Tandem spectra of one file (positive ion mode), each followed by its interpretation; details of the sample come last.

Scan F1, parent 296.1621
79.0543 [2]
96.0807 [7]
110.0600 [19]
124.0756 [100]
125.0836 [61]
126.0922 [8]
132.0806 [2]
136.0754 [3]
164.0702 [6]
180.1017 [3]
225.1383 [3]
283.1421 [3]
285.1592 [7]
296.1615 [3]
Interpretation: Tentative composition C14H27KNO3+. Another ion of the same compound would help confirm this. Confidence 0.65. It comes off at 3.9 min.
Peak assignments: 96.0807: C6H10N+; 110.0600: C6H8NO+; 124.0756: C7H10NO+; 126.0922: C7H12NO+; 296.1615: C14H27KNO3+ precursor

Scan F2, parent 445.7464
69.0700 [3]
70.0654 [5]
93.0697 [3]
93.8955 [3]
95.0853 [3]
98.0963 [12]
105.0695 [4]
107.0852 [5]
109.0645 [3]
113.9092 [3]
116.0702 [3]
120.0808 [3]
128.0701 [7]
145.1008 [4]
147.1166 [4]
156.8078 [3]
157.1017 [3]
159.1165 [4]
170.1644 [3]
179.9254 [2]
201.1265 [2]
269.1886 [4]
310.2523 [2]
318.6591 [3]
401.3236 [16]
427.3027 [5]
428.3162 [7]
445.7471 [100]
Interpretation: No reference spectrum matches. No confident formula. Small ions: 159.1165 C12H15+, 147.1166 C11H15+, 145.1008 C11H13+, 128.0701 C6H10NO2+, 120.0808 C8H10N+, 116.0702 C5H10NO2+, 109.0645 C7H9O+, 107.0852 C8H11+, 105.0695 C8H9+, 98.0963 C6H12N+, 95.0853 C7H11+, 93.0697 C7H9+, 70.0654 C4H8N+, 69.0700 C5H9+. Often a marker: 120.0808 (phenylalanine immonium), 70.0654 (proline immonium); isomers are possible. It comes off at 3.8 min.

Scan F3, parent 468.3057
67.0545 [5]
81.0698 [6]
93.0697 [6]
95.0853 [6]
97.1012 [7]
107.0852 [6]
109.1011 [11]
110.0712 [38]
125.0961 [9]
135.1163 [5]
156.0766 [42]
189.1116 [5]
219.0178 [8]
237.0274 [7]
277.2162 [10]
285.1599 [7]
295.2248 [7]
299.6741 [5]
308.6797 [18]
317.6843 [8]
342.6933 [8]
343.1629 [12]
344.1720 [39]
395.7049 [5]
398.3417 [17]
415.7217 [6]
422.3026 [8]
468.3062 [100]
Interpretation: The ion is C24H42N3O6+. A better scan would help confirm this. Confidence 0.95. It comes off at 3.8 min.
Peak assignments: 67.0545: C5H7+; 81.0698: C6H9+; 93.0697: C7H9+; 95.0853: C7H11+; 97.1012: C7H13+; 107.0852: C8H11+; 109.1011: C8H13+; 110.0712: C5H8N3+; 125.0961: C8H13O+; 156.0766: C6H10N3O2+; 189.1116: C9H17O4+; 237.0274: C10H7NO6+•; 277.2162: C18H29O2+; 295.2248: C16H29N3O2+•; 468.3062: C24H42N3O6+ precursor
Ranked candidates for C24H41N3O6 [M+H]+: O=C(O)CCCCCCCCCCCCCCCC(O)C(=O)NC(Cc1cnc[nH]1)C(=O)O (in silico): 8%; CCCCCCCCC1OOC(CCCCCCCC(=O)NC(Cc2cnc[nH]2)C(=O)O)O1 (in silico): 4%; something else: 88%

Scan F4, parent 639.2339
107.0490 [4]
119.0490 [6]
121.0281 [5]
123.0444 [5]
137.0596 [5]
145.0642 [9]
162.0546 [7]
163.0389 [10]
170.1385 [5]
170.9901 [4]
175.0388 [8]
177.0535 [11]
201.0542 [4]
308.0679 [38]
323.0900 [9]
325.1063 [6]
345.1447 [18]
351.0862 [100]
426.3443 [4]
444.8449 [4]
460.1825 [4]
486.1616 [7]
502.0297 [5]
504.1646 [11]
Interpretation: C36H35N2O9+; most likely C36H34N2O9 as [M+H]+. No structure assigned. Confidence 0.80. It comes off at 3.8 min.
Peak assignments: 119.0490: C8H7O+; 121.0281: C7H5O2+; 123.0444: C7H7O2+; 137.0596: C8H9O2+; 145.0642: C10H9O+; 162.0546: C9H8NO2+; 163.0389: C9H7O3+; 175.0388: C10H7O3+; 201.0542: C12H9O3+; 308.0679: C18H12O5+•; 325.1063: C19H17O5+; 345.1447: C18H21N2O5+; 351.0862: C20H15O6+; 504.1646: C28H26NO8+
Ranked candidates for C36H34N2O9 [M+H]+: COc1cc(C2Oc3c(OC)cc(C=CC(=O)NC=Cc4ccc(O)cc4)cc3C2C(=O)NCC(O)c2ccc(O)cc2)ccc1O (in silico): 7%; COc1cc(C=C(Oc2ccc(C=CC(=O)NC=Cc3ccc(O)cc3)cc2OC)C(=O)NCC(O)c2ccc(O)cc2)ccc1O (in silico): 5%; something else: 88%

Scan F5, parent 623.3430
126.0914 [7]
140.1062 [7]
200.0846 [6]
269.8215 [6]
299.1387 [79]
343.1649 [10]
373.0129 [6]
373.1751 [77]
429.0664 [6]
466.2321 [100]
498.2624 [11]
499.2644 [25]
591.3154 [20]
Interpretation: C34H47N4O7+; most likely C34H46N4O7 as [M+H]+. No structure assigned. Confidence 0.76. It comes off at 3.9 min.
Peak assignments: 126.0914: C7H12NO+; 140.1062: C8H14NO+; 299.1387: C17H19N2O3+; 343.1649: C19H23N2O4+; 373.1751: C20H25N2O5+; 466.2321: C26H32N3O5+; 498.2624: C32H36NO4+

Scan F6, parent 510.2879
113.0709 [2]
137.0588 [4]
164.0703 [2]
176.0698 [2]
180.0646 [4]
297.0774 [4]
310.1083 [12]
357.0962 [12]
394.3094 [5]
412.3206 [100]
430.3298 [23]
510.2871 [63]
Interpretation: Tentative composition C27H44NO6S+. Likely class: Steroids and steroid derivatives. Confidence 0.69. It comes off at 3.8 min.
Peak assignments: 180.0646: C9H10NO3+; 412.3206: C27H42NO2+; 510.2871: C27H44NO6S+ precursor

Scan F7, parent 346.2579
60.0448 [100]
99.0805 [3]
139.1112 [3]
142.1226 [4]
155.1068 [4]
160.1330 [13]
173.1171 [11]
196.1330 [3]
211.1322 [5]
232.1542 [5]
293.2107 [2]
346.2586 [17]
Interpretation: Tentative composition C18H36NO5+. A better scan would help confirm this. Confidence 0.80. It comes off at 3.8 min.
Peak assignments: 60.0448: C2H6NO+; 142.1226: C8H16NO+; 155.1068: C9H15O2+; 160.1330: C8H18NO2+; 173.1171: C9H17O3+; 232.1542: C11H22NO4+; 346.2586: C18H36NO5+ precursor

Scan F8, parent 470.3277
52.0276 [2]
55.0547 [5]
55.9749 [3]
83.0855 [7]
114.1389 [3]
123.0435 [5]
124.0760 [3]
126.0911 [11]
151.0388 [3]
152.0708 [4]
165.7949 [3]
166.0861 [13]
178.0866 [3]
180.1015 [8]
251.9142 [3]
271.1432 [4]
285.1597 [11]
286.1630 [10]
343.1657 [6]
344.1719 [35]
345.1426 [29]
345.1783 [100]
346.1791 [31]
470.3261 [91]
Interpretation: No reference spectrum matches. No confident formula. Small ions: 166.0861 C9H12NO2+, 126.0911 C7H12NO+, 123.0435 C7H7O2+, 83.0855 C6H11+. It comes off at 3.9 min.

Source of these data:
Source given for the study: environmental samples
Acquired on: Q Exactive
Run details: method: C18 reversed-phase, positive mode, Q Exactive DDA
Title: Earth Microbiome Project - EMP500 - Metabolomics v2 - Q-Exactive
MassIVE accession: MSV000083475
